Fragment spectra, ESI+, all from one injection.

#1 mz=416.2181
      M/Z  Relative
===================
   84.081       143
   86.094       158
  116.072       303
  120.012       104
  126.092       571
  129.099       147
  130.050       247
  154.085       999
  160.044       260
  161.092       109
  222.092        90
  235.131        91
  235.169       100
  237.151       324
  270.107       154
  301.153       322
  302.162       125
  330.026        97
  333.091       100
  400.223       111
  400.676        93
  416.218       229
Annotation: C22H30N3O5+; most likely C22H29N3O5 as [M+H]+. No structure assigned. A better scan would help confirm this. Confidence 0.89. Retention 3.7 min.

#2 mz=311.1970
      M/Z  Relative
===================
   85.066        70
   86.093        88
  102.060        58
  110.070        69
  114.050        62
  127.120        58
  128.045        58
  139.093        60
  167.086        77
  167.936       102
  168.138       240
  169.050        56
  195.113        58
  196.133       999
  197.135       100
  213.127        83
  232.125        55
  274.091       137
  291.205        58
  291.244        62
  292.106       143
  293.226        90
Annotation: Best ion formula, uncertain: C16H27N2O4+. Confidence 0.57. Retention 3.7 min.

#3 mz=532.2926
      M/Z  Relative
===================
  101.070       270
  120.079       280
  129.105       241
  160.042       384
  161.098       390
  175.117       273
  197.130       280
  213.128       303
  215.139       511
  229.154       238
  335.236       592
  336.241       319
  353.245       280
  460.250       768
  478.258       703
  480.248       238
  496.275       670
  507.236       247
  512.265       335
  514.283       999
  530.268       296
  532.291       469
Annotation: Precursor loses H2O to 514.283, 2 H2O to 496.275, 3 H2O to 478.258. Best ion formula, uncertain: C26H46NO8S+. A better scan would help confirm this. Confidence 0.82. Retention 3.7 min.
Possible structures for C26H45NO8S [M+H]+ (probability): CC(CCC(=O)NCCS(=O)(=O)O)C1CCC2C3C(O)CC4C(O)C(O)CCC4(C)C3CC(O)C12C: 0.11; CCC12CCC(O)CC1C(O)C(O)C1C3CCC(C(C)CCC(=O)NCCS(=O)(=O)O)C3C(O)CC12: 0.11; CC(CCC(=O)NCCS(=O)(=O)O)C1CCC2(O)C3C(O)CC4CC(O)CC(O)C4(C)C3CCC12C: 0.04; CC(CC(O)C(=O)NCCS(=O)(=O)O)C1CC(O)C2C3C(O)CC4CC(O)CCC4(C)C3CCC12C: 0.03; something else: 0.71

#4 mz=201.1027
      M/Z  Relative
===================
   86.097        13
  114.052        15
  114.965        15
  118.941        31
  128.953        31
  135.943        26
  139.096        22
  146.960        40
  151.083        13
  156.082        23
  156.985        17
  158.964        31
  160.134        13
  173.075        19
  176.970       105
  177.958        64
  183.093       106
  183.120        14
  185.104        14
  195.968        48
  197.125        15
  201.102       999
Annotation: Precursor loses H2O to 183.093, CH3NO to 156.082. Best ion formula, uncertain: C12H13N2O+. This spectrum alone may not be enough to confirm it. Retention 3.7 min.

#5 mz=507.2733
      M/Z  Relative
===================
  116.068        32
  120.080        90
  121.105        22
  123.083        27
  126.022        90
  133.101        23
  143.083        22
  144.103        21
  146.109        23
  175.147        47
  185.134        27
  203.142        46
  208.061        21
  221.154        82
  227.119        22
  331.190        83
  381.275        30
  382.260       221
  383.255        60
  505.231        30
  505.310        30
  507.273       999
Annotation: Small ions: 144.103 C7H14NO2+. No formula scored well. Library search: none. Retention 3.7 min.

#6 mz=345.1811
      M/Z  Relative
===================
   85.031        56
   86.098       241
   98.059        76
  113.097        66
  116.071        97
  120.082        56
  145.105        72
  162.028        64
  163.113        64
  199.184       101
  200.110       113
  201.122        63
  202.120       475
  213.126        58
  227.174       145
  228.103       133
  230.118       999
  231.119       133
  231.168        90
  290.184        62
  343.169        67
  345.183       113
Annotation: C19H25N2O4+; most likely C19H24N2O4 as [M+H]+. No structure assigned. Confidence 0.71. Retention 3.8 min.

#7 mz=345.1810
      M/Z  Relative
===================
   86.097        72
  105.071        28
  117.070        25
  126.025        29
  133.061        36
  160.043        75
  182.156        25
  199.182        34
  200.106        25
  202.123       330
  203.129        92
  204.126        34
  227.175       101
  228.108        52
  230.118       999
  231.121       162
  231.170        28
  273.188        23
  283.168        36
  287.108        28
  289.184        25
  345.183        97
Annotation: C19H25N2O4+; most likely C19H24N2O4 as [M+H]+. No structure assigned. Confidence 0.71. Retention 3.8 min.
Possible structures for C19H24N2O4 [M+H]+ (probability): CC(C)C(NC(=O)C=Cc1ccccc1)C(=O)N1CCCC1C(=O)O: 0.16; O=C(O)C1CCCN1C(=O)C1CCCN1C(=O)CCc1ccccc1 (in silico): 0.07; something else: 0.77

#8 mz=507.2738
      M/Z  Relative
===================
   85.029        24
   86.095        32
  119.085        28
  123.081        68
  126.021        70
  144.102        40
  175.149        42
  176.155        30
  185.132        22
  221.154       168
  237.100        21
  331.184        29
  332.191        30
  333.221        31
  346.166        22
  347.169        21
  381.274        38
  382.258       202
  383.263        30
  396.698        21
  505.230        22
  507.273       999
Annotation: Small ions: 86.095 C5H12N+, 85.029 C4H5O2+. Often a marker: 86.095 (leucine or isoleucine immonium); isomers are possible. No formula scored well. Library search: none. Retention 3.8 min.

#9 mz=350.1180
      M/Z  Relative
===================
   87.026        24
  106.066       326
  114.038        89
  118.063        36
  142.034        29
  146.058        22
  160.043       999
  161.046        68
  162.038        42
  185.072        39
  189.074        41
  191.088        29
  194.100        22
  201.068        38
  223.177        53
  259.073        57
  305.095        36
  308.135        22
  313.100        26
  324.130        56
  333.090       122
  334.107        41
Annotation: Precursor loses NH3 to 333.090. Likely Ampicillin, CC1(C)SC2C(NC(=O)C(N)c3ccccc3)C(=O)N2C1C(=O)O or a close isomer (C16H19N3O4S, [M+H]+). Class: Lactams. Confidence 0.87. Retention 3.9 min.
Possible structures for C16H19N3O4S [M+H]+ (probability): Ampicillin, CC1(C)SC2C(NC(=O)C(N)c3ccccc3)C(=O)N2C1C(=O)O: 0.87; something else: 0.13

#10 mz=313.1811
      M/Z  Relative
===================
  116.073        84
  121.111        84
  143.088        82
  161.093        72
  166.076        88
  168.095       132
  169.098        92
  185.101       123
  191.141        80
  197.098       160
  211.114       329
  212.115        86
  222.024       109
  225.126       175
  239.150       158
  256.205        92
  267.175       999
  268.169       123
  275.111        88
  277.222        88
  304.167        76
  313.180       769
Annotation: Precursor loses CH2O2 to 267.175. Best ion formula, uncertain: C20H25O3+. Confidence 0.84. Retention 4.0 min.

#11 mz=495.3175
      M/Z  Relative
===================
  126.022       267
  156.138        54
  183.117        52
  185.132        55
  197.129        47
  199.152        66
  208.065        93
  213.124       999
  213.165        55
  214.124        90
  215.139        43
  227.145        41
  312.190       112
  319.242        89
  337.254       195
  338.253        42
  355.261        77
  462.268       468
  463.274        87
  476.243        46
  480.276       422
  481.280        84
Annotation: Best ion formula, uncertain: C25H43N4O6+. Confidence 0.62. Retention 4.0 min.

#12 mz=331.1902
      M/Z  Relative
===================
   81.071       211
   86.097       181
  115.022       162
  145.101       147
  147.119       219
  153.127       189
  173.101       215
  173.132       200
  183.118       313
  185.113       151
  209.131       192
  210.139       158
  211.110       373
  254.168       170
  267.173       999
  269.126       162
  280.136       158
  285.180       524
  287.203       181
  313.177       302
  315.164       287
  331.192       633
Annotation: Precursor loses H2O to 313.177, CO2 to 287.203, CH2O2 + H2O to 267.173. Small ions: 86.097 C5H12N+, 81.071 C6H9+. Often a marker: 86.097 (leucine or isoleucine immonium); isomers are possible. No formula scored well. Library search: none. Retention 4.0 min.

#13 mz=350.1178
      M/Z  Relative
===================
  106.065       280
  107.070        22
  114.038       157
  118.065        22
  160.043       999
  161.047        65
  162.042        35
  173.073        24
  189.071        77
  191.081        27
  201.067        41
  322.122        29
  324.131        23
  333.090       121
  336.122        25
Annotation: Precursor loses NH3 to 333.090. Likely Ampicillin, CC1(C)SC2C(NC(=O)C(N)c3ccccc3)C(=O)N2C1C(=O)O or a close isomer (C16H19N3O4S, [M+H]+). Confidence 0.89. Retention 4.0 min.
Possible structures for C16H19N3O4S [M+H]+ (probability): Ampicillin, CC1(C)SC2C(NC(=O)C(N)c3ccccc3)C(=O)N2C1C(=O)O: 0.89; something else: 0.11

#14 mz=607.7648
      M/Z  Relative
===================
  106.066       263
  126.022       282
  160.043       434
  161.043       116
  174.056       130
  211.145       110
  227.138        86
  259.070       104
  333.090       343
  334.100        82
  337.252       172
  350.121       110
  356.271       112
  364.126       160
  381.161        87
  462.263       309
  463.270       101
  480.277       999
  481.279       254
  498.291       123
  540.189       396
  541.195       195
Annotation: Small ions: 106.066 C7H8N+. No formula scored well. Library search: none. Retention 4.0 min.

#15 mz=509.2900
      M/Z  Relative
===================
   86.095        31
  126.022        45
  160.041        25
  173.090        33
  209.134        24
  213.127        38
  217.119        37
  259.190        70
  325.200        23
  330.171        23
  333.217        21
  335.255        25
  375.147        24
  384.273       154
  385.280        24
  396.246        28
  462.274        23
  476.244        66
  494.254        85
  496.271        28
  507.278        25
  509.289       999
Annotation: C23H45N2O8S+; most likely C23H44N2O8S as [M+H]+. No structure assigned. A better scan would help confirm this. Confidence 0.84. Retention 4.0 min.
Possible structures for C23H44N2O8S [M+H]+ (probability): C[N+](C)(C)CC(CC(=O)[O-])OC(=O)CCCCCCCCCCCCC(=O)NCCS(=O)(=O)O (in silico): 0.17; something else: 0.83

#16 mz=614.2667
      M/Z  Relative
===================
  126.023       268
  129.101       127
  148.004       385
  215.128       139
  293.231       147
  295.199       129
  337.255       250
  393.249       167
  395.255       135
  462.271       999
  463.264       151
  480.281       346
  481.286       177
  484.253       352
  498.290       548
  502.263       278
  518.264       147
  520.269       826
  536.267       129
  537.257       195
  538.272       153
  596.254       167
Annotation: Precursor loses H2O to 596.254. Ranked ion formulas (unconfirmed): C36H41NO6P+ (100% of fragment height). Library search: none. Retention 4.0 min.

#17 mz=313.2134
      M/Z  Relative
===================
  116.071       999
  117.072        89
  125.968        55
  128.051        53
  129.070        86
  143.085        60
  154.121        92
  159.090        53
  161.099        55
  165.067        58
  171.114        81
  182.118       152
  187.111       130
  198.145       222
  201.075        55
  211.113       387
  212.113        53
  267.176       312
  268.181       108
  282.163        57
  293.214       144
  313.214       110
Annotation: C16H29N2O4+; most likely C16H28N2O4 as [M+H]+. No structure assigned. A better scan would help confirm this. Confidence 0.93. Retention 4.0 min.

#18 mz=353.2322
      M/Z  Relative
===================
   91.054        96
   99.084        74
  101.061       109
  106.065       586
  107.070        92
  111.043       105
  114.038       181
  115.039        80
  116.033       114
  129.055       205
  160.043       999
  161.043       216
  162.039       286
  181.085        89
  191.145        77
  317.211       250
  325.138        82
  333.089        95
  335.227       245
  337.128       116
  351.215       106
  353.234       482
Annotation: Precursor loses 2 H2O to 317.211. Best ion formula, uncertain: C20H33O5+. Some main peaks are unassigned, so the spectrum may be mixed. Retention 4.0 min.

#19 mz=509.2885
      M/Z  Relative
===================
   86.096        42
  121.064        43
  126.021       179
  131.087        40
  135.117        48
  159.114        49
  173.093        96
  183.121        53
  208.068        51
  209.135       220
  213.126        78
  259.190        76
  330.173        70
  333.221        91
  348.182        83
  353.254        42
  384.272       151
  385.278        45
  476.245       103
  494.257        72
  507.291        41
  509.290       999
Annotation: C23H45N2O8S+; most likely C23H44N2O8S as [M+H]+. No structure assigned. A better scan would help confirm this. Confidence 0.81. Retention 4.0 min.
Possible structures for C23H44N2O8S [M+H]+ (probability): C[N+](C)(C)CC(CC(=O)[O-])OC(=O)CCCCCCCCCCCCC(=O)NCCS(=O)(=O)O (in silico): 0.17; something else: 0.83

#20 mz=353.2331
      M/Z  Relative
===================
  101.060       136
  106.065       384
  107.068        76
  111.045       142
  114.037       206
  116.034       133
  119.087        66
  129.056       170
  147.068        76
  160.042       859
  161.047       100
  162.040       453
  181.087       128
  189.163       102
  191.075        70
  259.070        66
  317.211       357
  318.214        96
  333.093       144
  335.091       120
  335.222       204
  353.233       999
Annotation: Precursor loses H2O to 335.222, 2 H2O to 317.211. Best ion formula, uncertain: C20H33O5+. Some main peaks are unassigned, so the spectrum may be mixed. Retention 4.1 min.

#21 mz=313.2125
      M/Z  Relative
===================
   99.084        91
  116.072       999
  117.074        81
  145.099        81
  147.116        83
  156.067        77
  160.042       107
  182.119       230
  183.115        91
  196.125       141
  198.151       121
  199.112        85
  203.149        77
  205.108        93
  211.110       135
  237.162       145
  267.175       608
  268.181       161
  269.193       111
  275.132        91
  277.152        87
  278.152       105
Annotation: C16H29N2O4+; most likely C16H28N2O4 as [M+H]+. No structure assigned. A better scan would help confirm this. Confidence 0.93. Retention 4.1 min.

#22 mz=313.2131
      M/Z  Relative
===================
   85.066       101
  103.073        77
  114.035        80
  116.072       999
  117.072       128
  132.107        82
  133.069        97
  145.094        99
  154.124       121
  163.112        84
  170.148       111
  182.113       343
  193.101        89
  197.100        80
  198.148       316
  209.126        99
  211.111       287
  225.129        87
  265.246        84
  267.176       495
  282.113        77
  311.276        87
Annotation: C16H29N2O4+; most likely C16H28N2O4 as [M+H]+. No structure assigned. Class: Carboxylic acids and derivatives. A better scan would help confirm this. Confidence 0.92. Retention 4.1 min.

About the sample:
Sample origin: Mus musculus
Mass spectrometer: maXis
Preparation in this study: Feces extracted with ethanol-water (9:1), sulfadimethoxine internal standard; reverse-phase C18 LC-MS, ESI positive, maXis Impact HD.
Genotype: Cd8a knockout
Strain: C57Bl/6
Time: 11 months
Method: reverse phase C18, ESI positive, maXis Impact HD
Treatment: high-fat diet
Extract: ethanol-water (9:1)
Material: feces
Antibiotics: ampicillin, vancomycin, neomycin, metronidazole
Health: NASH, obesity, HCC,CD8KO, ABX
Study: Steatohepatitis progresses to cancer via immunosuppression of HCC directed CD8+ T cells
